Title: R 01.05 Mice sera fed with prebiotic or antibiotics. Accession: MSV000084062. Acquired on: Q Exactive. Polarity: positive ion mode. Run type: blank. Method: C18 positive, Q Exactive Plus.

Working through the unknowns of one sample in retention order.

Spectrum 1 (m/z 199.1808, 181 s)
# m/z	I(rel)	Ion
55.055	14	C4H7+ (loss of C7H16N2O)
55.935	38
57.071	6	C4H9+ (loss of C7H14N2O)
67.055	7	C5H7+ (loss of C6H16N2O)
69.071	13	C5H9+ (loss of C6H14N2O)
74.097	100	C4H12N+ (loss of C7H11NO)
81.071	8	C6H9+ (loss of C5H14N2O)
83.086	13	C6H11+ (loss of C5H12N2O)
88.969	7
93.070	5	C7H9+ (loss of C4H14N2O)
100.076	26	C5H10NO+ (loss of C6H13N)
106.993	9
107.086	5	C8H11+ (loss of C3H12N2O)
125.003	18
128.951	33
135.945	13
146.961	23
153.956	8
158.003	6
158.962	16
176.972	8
199.182	23	C11H23N2O+ (precursor)
Tentative composition C11H23N2O+. Confidence 0.57.
Chance of each structure for C11H22N2O [M+H]+: 3-cyclohexyl-1,1-diethylurea, CCN(CC)C(=O)NC1CCCCC1: 0.35 | something else: 0.65

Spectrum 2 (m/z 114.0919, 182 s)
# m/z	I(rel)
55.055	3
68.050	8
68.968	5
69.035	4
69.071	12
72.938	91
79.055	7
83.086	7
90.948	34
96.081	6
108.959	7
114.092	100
Tentative composition C6H12NO+.

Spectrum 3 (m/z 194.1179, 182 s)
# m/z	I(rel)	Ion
57.015	6
58.066	47	C3H8N+ (loss of C8H8O2)
82.934	14
107.050	14	C7H7O+ (loss of C4H9NO)
109.959	8
115.090	7
118.024	6
135.044	76	C8H7O2+ (loss of C3H9N)
141.970	15
147.957	7
149.060	6	C9H9O2+ (loss of C2H7N)
170.974	21
171.027	15
194.118	100	C11H16NO2+ (precursor)
Tentative composition C11H16NO2+. This spectrum alone may not be enough to confirm it. Confidence 0.76.

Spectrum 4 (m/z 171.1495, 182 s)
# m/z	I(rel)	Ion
55.055	31	C4H7+ (loss of C5H12N2O)
67.055	4
69.071	11	C5H9+ (loss of C4H10N2O)
71.930	5
72.045	100	C3H6NO+ (loss of C6H13N)
79.055	6	C6H7+ (loss of C3H12N2O)
81.070	5	C6H9+ (loss of C3H10N2O)
83.050	4	C5H7O+ (loss of C4H12N2)
83.086	25	C6H11+ (loss of C3H8N2O)
89.072	90	C3H9N2O+ (loss of C6H10)
89.940	5
93.071	4
97.008	10
107.086	8	C8H11+ (loss of CH8N2O)
107.951	9
111.045	5
125.962	7
130.008	5
130.967	16
148.018	9
148.977	23
171.149	97	C9H19N2O+ (precursor)
Likely formula C9H18N2O ([M+H]+, ion C9H19N2O+). Confidence 0.89.
Chance of each structure for C9H18N2O [M+H]+: 3-Cyclohexyl-1,1-dimethylurea, CN(C)C(=O)NC1CCCCC1: 0.37 | something else: 0.63

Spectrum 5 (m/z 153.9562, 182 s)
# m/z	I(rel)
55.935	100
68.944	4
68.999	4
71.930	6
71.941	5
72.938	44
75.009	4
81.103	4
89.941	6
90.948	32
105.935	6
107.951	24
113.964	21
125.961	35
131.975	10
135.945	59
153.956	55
Likely inorganic or metal-containing ion. Confidence 0.80.

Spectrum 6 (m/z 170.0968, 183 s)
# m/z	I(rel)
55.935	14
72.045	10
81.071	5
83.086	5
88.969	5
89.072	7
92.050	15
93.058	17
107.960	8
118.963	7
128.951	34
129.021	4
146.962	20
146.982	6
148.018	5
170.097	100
Tentative composition C12H12N+.

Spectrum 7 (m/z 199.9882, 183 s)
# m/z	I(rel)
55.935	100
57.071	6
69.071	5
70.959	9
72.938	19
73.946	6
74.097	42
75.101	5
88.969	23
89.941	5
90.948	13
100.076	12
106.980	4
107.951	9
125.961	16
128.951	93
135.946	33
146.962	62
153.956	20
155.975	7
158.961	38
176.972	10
Likely inorganic or metal-containing ion. Confidence 0.80.

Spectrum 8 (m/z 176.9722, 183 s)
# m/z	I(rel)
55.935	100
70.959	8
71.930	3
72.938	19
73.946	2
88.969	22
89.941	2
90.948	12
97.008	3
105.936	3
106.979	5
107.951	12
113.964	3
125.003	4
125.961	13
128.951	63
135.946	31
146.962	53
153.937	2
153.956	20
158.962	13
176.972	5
Likely inorganic or metal-containing ion. Confidence 0.80.

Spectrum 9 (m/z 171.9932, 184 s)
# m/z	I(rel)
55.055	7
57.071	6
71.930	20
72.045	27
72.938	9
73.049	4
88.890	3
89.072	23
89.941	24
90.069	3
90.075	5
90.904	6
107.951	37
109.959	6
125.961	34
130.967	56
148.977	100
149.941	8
Likely inorganic or metal-containing ion. Confidence 0.80.

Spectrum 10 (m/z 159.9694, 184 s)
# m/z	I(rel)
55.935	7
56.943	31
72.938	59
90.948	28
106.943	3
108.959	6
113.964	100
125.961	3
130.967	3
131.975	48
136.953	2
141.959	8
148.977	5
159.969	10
Likely inorganic or metal-containing ion. Confidence 0.80.

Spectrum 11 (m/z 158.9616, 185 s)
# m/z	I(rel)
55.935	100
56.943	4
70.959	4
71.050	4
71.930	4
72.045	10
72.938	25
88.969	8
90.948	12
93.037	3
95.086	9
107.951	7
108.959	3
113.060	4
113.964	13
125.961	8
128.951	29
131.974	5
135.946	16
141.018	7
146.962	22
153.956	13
Likely inorganic or metal-containing ion. Confidence 0.80.

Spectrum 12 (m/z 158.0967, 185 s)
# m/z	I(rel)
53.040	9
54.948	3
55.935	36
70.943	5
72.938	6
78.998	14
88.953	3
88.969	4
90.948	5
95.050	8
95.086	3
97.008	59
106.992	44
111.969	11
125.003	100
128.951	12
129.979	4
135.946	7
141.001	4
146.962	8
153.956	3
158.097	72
No formula scored well. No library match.

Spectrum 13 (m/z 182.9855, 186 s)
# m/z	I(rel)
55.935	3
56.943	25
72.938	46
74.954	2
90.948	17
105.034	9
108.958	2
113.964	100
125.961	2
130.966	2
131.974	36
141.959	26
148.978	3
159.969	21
Likely inorganic or metal-containing ion. Confidence 0.80.

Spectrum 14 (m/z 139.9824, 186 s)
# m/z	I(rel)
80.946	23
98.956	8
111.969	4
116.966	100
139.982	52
Likely inorganic or metal-containing ion. Confidence 0.65.

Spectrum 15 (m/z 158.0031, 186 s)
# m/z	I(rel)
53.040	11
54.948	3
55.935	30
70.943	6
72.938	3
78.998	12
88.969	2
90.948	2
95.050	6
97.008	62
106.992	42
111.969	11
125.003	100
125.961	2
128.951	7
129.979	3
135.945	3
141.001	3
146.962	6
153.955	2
No formula scored well. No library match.

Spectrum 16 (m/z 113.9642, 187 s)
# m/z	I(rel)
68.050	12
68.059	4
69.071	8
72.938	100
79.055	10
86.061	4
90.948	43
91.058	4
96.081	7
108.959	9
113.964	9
Reads as iron adduct ion (FeC2H4NO+). Confidence 0.97.

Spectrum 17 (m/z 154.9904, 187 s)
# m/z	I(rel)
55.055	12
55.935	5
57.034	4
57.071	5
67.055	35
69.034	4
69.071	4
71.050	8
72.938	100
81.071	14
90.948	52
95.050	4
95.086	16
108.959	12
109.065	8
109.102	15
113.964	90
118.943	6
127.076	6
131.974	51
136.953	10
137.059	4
Reads as iron adduct ion (FeC4H7N2O+). Confidence 0.95.

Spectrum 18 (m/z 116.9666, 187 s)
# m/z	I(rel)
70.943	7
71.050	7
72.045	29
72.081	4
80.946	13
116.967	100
Losses from the precursor: 2 H2O to 80.946. No formula scored well. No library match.

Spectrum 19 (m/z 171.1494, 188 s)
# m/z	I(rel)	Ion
55.055	33	C4H7+ (loss of C5H12N2O)
67.055	4	C5H7+ (loss of C4H12N2O)
69.071	10	C5H9+ (loss of C4H10N2O)
71.050	5	C4H7O+ (loss of C5H12N2)
72.045	100	C3H6NO+ (loss of C6H13N)
79.055	5	C6H7+ (loss of C3H12N2O)
83.050	4	C5H7O+ (loss of C4H12N2)
83.086	24	C6H11+ (loss of C3H8N2O)
89.072	87	C3H9N2O+ (loss of C6H10)
89.941	6
93.070	5	C7H9+ (loss of C2H10N2O)
97.008	9
97.066	7	C6H9O+ (loss of C3H10N2)
107.086	7	C8H11+ (loss of CH8N2O)
107.951	7
125.096	6	C8H13O+ (loss of CH6N2)
125.962	8
130.008	6
130.967	13
148.019	9
148.977	20
171.149	93	C9H19N2O+ (precursor)
Likely formula C9H18N2O ([M+H]+, ion C9H19N2O+). Confidence 0.89.
Chance of each structure for C9H18N2O [M+H]+: 3-Cyclohexyl-1,1-dimethylurea, CN(C)C(=O)NC1CCCCC1: 0.37 | something else: 0.63

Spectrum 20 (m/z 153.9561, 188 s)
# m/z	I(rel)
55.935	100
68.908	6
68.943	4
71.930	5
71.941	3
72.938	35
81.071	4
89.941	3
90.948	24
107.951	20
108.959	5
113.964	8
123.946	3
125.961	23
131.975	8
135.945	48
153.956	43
Likely inorganic or metal-containing ion. Confidence 0.80.

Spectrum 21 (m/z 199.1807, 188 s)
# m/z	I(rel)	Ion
55.055	14	C4H7+ (loss of C7H16N2O)
55.935	28
57.071	6	C4H9+ (loss of C7H14N2O)
69.071	10	C5H9+ (loss of C6H14N2O)
72.045	5	C3H6NO+ (loss of C8H17N)
72.938	6
74.097	100	C4H12N+ (loss of C7H11NO)
81.070	5	C6H9+ (loss of C5H14N2O)
83.086	12	C6H11+ (loss of C5H12N2O)
88.969	7
90.948	6
95.086	5	C7H11+ (loss of C4H12N2O)
100.076	22	C5H10NO+ (loss of C6H13N)
106.993	7
125.003	15
128.951	29
135.946	12
146.962	17
153.956	5
158.003	7
158.961	13
199.181	24	C11H23N2O+ (precursor)
Tentative composition C11H23N2O+. Confidence 0.57.
Chance of each structure for C11H22N2O [M+H]+: 3-cyclohexyl-1,1-diethylurea, CCN(CC)C(=O)NC1CCCCC1: 0.35 | something else: 0.65

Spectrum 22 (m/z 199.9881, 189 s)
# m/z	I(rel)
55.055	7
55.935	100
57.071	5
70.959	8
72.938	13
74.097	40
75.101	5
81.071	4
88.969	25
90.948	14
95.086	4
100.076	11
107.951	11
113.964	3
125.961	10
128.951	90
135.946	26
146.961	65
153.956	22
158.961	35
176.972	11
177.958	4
Likely inorganic or metal-containing ion. Confidence 0.80.
